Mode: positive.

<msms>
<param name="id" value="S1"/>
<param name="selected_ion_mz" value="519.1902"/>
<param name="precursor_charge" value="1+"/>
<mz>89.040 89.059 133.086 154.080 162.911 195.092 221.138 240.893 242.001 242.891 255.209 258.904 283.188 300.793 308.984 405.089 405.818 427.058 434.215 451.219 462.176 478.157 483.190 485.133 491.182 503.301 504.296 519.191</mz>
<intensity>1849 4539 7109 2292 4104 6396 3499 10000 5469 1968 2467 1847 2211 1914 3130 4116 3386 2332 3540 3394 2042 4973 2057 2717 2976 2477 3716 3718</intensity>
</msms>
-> Fragments with one fitting formula: 133.086 C6H13O3+, 89.059 C4H9O2+. Commonly read as 133.086 (polyethylene glycol unit), 89.059 (polyethylene glycol unit), though other structures fit. RT 1.1 min.

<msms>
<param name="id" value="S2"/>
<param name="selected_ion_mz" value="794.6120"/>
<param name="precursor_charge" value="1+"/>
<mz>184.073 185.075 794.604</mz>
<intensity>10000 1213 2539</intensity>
<assignment>"C5H15NO4P+" "" "C46H85NO7P+ precursor"</assignment>
</msms>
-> Likely formula C46H84NO7P ([M+H]+, ion C46H85NO7P+). Confidence 0.84. RT 5.2 min.

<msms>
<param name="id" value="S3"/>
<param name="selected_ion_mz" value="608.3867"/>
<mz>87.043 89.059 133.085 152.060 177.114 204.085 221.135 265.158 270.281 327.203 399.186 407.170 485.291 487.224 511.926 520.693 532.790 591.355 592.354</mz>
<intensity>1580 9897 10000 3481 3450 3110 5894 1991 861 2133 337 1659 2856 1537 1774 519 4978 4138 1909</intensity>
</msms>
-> The ion is C26H58NO14+. RT 1.9 min.

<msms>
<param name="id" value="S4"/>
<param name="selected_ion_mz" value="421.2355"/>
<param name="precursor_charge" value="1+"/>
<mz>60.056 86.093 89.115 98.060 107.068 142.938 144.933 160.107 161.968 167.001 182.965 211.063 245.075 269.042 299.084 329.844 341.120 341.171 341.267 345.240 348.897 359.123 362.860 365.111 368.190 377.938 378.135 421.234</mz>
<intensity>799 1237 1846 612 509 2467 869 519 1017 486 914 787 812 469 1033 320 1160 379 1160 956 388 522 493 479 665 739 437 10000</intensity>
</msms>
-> Fragments with one fitting formula: 160.107 C6H14N3O2+, 98.060 C5H8NO+. RT 1.4 min.

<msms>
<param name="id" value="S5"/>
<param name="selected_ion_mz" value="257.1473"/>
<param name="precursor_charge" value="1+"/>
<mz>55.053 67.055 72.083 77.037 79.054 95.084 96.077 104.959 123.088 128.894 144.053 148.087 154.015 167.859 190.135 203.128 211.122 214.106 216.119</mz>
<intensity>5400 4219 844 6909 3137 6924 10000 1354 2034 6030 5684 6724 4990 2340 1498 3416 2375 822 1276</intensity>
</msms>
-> Fragments with one fitting formula: 79.054 C6H7+. RT 3.0 min.

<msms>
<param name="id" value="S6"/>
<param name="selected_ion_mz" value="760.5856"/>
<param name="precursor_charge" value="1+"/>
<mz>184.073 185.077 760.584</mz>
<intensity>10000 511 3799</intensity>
<assignment>"C5H15NO4P+" "" "C42H83NO8P+ precursor"</assignment>
</msms>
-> Probably PC 34:1, C42H82NO8P, as [M+H]+. Confidence 0.89. RT 9.6 min.

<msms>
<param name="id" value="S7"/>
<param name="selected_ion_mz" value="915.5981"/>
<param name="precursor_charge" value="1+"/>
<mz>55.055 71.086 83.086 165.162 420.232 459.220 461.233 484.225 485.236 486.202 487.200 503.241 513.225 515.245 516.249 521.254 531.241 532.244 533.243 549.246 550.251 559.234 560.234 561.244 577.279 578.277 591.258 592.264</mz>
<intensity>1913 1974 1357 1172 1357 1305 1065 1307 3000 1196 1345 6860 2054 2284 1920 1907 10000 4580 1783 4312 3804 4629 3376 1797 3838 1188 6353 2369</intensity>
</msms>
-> Fragments with one fitting formula: 83.086 C6H11+, 71.086 C5H11+, 55.055 C4H7+. RT 13.2 min.

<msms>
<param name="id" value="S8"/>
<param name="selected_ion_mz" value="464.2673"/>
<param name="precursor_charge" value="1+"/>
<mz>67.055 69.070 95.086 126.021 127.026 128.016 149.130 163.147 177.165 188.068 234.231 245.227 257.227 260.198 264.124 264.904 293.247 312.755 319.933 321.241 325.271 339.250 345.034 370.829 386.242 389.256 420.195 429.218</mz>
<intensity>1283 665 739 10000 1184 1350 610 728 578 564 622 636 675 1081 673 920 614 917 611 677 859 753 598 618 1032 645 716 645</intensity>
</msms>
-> Ion formula probably C22H42NO7S+. This scan alone may not settle the call. RT 1.0 min.

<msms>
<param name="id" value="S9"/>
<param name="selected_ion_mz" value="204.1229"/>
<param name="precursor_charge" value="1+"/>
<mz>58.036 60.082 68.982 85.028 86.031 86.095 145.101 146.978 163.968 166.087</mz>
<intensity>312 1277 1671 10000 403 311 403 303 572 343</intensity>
<assignment>"" "C3H10N+" "" "C4H5O2+" "" "" "" "" "" ""</assignment>
</msms>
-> The ion is C9H18NO4+. This scan alone may not settle the call. Confidence 0.98. RT 1.0 min.

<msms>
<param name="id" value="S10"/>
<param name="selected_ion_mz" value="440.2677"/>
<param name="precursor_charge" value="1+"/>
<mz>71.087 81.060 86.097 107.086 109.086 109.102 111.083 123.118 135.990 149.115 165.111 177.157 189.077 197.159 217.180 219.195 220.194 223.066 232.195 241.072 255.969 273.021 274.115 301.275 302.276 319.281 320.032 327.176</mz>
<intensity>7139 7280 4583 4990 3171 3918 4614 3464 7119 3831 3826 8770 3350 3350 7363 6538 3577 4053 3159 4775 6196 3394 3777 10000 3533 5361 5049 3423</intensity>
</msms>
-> Fragments with one fitting formula: 123.118 C9H15+, 109.102 C8H13+, 107.086 C8H11+, 86.097 C5H12N+. Commonly read as 86.097 (leucine or isoleucine immonium), though other structures fit. RT 1.1 min.

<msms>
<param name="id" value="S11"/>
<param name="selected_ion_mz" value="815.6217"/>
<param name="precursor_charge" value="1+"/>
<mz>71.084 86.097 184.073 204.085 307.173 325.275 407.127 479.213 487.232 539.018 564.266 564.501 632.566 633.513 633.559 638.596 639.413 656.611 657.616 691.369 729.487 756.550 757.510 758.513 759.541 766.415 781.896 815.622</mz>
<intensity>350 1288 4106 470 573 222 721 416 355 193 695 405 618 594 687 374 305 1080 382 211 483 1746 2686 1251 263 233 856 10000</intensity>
<assignment>"" "C5H12N+" "" "C6H15NNaO5+" "" "" "" "" "" "" "" "" "" "" "" "" "" "C40H83NO3P+" "" "" "" "C40H80NNaO8P+ (loss of C3H9N)" "" "" "" "" "" "C43H89N2NaO8P+ precursor"</assignment>
</msms>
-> Ion formula probably C43H89N2NaO8P+. This ion alone may not settle the call. Confidence 0.83. RT 4.6 min.

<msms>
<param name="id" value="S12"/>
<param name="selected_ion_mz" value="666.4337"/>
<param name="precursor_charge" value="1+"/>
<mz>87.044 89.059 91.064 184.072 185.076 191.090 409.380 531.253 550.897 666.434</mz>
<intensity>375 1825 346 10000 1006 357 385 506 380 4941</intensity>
<assignment>"" "C4H9O2+" "" "C5H15NO4P+" "" "" "" "" "" "C33H65NO10P+ precursor"</assignment>
</msms>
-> A weak lead: PC 25:1;O2, C33H64NO10P, [M+H]+. Confidence 0.78. RT 4.3 min.

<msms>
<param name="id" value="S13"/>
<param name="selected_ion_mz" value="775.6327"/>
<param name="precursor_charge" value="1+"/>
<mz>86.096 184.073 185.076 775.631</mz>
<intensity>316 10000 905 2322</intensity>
<assignment>"" "C5H15NO4P+" "" "C43H88N2O7P+ precursor"</assignment>
</msms>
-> Probably SM 38:1;O3, C43H88N2O7P, as [M]+. Confidence 0.84. RT 9.9 min.

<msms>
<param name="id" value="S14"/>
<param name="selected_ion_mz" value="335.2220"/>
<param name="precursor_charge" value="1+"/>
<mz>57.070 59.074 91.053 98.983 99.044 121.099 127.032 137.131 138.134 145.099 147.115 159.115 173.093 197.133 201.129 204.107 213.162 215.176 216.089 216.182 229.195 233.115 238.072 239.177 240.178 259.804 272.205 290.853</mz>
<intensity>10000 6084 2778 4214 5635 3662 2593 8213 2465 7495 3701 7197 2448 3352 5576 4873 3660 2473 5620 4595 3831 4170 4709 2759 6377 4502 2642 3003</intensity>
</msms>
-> The ion is C20H31O4+. Much of the strong signal is not assigned to this ion. RT 1.6 min.

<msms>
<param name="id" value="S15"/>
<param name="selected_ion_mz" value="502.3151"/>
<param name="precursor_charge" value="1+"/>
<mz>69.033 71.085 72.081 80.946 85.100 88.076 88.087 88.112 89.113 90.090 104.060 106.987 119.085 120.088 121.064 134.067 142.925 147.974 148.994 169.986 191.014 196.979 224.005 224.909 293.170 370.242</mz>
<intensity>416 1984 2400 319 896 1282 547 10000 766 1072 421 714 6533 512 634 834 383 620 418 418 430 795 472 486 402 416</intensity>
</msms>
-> Fragments with one fitting formula: 119.085 C9H11+, 88.112 C5H14N+, 88.087 C3H10N3+, 88.076 C4H10NO+, 72.081 C4H10N+, 71.085 C5H11+. RT 1.3 min.

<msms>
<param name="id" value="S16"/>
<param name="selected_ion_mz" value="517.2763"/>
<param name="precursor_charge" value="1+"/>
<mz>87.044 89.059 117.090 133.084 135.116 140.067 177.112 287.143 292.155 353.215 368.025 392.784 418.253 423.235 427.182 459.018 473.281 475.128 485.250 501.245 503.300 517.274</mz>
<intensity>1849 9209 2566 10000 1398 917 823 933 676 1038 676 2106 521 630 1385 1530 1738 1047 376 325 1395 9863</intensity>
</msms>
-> Fragments with one fitting formula: 135.116 C10H15+, 89.059 C4H9O2+, 87.044 C4H7O2+. Commonly read as 89.059 (polyethylene glycol unit), though other structures fit. RT 2.4 min.

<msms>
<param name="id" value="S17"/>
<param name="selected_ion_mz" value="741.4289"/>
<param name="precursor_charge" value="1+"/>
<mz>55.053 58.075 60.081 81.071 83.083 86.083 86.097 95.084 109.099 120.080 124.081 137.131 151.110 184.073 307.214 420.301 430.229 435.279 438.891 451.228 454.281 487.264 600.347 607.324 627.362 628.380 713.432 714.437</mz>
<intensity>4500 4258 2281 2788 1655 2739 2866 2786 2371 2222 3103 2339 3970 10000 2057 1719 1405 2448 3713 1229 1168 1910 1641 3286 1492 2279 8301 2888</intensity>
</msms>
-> Mass differences fit CO to 713.432. Fragments with one fitting formula: 86.097 C5H12N+, 60.081 C3H10N+. RT 3.4 min.

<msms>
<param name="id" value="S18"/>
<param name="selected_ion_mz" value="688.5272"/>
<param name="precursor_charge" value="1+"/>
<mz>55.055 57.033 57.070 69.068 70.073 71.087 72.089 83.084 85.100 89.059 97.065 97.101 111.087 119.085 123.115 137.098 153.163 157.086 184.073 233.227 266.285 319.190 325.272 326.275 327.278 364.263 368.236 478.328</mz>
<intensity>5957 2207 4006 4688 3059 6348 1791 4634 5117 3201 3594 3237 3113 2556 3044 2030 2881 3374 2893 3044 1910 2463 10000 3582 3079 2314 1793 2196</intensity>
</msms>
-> Ion formula probably C38H75NO7P+. RT 4.3 min.

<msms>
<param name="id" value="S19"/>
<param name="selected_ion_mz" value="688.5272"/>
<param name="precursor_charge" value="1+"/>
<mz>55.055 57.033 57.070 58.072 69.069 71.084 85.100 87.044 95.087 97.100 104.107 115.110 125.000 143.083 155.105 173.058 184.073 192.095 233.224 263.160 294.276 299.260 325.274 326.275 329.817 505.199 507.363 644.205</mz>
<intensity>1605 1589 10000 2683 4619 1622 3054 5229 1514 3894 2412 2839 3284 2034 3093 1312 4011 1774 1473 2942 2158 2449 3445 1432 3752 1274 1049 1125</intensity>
<assignment>"C4H7+" "C3H5O+" "C4H9+" "" "C5H9+" "" "C6H13+" "C4H7O2+" "" "C7H13+" "C5H14NO+" "" "C2H6O4P+" "" "" "" "C5H15NO4P+" "" "" "" "" "C21H33N+•" "C20H37O3+" "" "" "" "" ""</assignment>
</msms>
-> A weak lead: PE 33:0, C38H76NO8P, [M+H-H2O]+. Confidence 0.57. RT 3.4 min.

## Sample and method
Species: Tunicata
Mass spectrometer: 6545 Q-TOF LC/MS
Preparation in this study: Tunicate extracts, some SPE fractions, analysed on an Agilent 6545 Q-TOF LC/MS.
Method: Agilent 6545 Q-TOF LC/MS
Material: tunicate
Title: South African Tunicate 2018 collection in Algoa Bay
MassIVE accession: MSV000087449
